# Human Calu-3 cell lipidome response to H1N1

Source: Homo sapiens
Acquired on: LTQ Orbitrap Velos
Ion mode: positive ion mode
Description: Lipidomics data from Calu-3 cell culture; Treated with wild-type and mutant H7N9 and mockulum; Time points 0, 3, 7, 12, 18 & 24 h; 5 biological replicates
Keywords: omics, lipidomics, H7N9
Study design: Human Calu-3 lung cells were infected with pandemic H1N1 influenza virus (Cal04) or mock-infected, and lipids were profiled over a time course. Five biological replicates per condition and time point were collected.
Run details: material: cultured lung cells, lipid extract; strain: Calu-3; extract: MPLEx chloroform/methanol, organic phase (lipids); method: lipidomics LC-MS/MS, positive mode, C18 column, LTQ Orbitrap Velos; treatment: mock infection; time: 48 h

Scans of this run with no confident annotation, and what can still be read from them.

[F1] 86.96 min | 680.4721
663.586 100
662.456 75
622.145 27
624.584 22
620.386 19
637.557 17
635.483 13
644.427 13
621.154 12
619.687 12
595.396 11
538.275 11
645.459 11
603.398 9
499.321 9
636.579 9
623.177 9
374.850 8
Tentative composition C38H66NO9+.

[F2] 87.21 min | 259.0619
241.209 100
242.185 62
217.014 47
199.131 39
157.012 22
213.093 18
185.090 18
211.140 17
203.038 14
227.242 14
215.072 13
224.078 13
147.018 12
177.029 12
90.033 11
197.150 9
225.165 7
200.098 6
Losses from the precursor: C3H6 to 217.014, CO2 to 215.072. By mass alone: 90.033 C6H4N+. No confident formula. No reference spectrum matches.

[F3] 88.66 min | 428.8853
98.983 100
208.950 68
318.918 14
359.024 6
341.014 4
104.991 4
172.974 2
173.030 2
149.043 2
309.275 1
Reads as inorganic or metal-containing ion.
